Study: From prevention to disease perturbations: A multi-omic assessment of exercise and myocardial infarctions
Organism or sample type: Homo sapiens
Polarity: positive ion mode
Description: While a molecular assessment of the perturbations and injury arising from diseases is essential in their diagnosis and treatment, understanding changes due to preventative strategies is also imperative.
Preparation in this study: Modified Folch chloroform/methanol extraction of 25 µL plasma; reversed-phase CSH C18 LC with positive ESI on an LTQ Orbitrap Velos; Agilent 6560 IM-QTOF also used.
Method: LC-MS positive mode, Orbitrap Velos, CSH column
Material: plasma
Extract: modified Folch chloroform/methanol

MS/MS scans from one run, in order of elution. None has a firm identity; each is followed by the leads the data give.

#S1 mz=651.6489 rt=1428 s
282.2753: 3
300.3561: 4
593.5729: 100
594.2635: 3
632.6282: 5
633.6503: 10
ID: Reads as inorganic or metal-containing ion. A better scan would help confirm this. (p = 0.78)

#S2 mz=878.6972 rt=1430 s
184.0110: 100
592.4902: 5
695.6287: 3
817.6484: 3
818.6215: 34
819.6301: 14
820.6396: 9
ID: Ion formula probably C52H97NO7P+. A better scan would help confirm this. Some main peaks are unassigned, so the spectrum may be mixed.

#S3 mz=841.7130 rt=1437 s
184.0632: 100 C11H8N2O+•
717.7227: 5 C47H93N2O2+
780.7767: 3
781.7355: 12
782.6934: 8
823.7858: 31
ID: Lipid SM 44:2;O2 (C49H97N2O6P, [M+H]+); chains and positions are not fixed. A better scan would help confirm this. (p = 0.91)

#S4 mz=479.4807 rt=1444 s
95.0853: 65 C7H11+
97.0646: 6 C6H9O+
97.1009: 45 C7H13+
103.0752: 15 C5H11O2+
107.0854: 7 C8H11+
109.1011: 49 C8H13+
111.0804: 6 C7H11O+
111.1167: 27 C8H15+
117.0910: 7 C6H13O2+
121.1011: 14 C9H13+
123.1169: 29 C9H15+
125.0961: 12 C8H13O+
125.1324: 9 C9H17+
135.1169: 18 C10H15+
137.1326: 15 C10H17+
139.1118: 17 C9H15O+
149.1325: 17 C11H17+
151.1481: 7 C11H19+
153.1274: 15 C10H17O+
163.1481: 13 C12H19+
167.1431: 12 C11H19O+
177.1639: 9 C13H21+
181.1588: 8 C12H21O+
191.1795: 6 C14H23+
195.1745: 7 C13H23O+
201.1851: 6 C12H25O2+
209.1902: 6 C14H25O+
215.2006: 6 C13H27O2+
229.2162: 6 C14H29O2+
257.2477: 6 C16H33O2+
271.2634: 6 C17H35O2+
285.2789: 6 C18H37O2+
405.4093: 6 C28H53O+ (C4H10O lost)
425.4357: 100 C28H57O2+ (C4H6 lost)
426.4388: 29
479.4826: 99 C32H63O2+ precursor
ID: Ion formula probably C32H63O2+. (p = 0.58)

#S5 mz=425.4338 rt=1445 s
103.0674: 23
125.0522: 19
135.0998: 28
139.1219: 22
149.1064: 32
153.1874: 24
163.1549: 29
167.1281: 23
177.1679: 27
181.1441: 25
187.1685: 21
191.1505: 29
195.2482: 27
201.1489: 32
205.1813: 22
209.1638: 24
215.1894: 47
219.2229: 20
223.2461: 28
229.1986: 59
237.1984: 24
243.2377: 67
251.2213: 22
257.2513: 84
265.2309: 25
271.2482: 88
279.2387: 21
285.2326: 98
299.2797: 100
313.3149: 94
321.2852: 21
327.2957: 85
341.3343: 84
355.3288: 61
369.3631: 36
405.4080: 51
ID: Ion formula probably C28H57O2+. A better scan would help confirm this. Some main peaks are unassigned, so the spectrum may be mixed.

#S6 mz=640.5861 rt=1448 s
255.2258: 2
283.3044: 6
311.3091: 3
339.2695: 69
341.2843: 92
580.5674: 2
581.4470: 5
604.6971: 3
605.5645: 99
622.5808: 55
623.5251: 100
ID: Ion formula probably C39H78NO5+.

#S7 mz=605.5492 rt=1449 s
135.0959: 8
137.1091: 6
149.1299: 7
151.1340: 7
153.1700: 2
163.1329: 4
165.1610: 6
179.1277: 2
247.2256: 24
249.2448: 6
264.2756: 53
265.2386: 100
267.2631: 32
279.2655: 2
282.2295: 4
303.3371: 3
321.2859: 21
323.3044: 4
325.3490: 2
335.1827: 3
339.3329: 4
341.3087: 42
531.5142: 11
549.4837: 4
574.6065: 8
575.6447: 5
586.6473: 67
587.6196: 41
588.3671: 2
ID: Ion formula probably C39H73O4+. Some main peaks are unassigned, so the spectrum may be mixed.

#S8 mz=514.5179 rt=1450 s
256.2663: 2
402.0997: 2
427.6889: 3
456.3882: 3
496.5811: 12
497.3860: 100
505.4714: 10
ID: Ion formula probably C32H68NO3+. This ion alone may not settle the call. Some main peaks are unassigned, so the spectrum may be mixed.

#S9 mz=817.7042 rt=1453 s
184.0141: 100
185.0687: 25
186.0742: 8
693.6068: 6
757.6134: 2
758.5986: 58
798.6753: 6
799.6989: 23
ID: Ion formula probably C47H96N2O6P+. What was isolated is the M+2 isotope of that ion.

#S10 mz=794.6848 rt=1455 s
265.2805: 3
368.4244: 4
602.6498: 5
614.6616: 100 C43H84N+
615.4993: 9
616.5219: 17
632.6163: 31
633.5867: 3
ID: Tentatively the lipid HexCer 42:1;O2 (C48H93NO8, [M+H-H2O]+). A better scan would help confirm this. (p = 0.67)

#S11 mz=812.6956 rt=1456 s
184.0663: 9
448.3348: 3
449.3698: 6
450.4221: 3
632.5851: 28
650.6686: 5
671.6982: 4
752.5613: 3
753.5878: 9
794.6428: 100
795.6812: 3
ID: The ion is C48H94NO8+. A better scan would help confirm this. Some main peaks are unassigned, so the spectrum may be mixed.

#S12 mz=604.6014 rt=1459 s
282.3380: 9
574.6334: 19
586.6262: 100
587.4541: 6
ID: Ion formula probably C40H78NO2+. A better scan would help confirm this. Some main peaks are unassigned, so the spectrum may be mixed.

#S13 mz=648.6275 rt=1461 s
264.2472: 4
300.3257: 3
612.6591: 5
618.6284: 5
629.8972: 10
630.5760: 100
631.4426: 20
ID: Ion formula probably C42H82NO3+. A better scan would help confirm this.

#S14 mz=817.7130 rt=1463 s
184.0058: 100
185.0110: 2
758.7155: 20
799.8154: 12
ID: Ion formula probably C47H98N2O6P+. A better scan would help confirm this.

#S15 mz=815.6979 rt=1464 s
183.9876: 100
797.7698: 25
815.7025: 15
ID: The ion is C47H96N2O6P+.

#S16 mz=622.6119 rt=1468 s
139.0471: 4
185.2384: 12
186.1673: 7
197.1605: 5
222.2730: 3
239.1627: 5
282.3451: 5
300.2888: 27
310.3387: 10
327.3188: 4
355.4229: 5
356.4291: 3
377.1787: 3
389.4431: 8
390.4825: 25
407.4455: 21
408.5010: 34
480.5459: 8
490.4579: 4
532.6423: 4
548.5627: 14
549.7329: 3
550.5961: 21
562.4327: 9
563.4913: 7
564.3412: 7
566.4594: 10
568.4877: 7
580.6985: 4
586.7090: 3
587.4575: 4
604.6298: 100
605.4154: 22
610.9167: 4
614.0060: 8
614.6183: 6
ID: Ion formula probably C40H80NO3+.
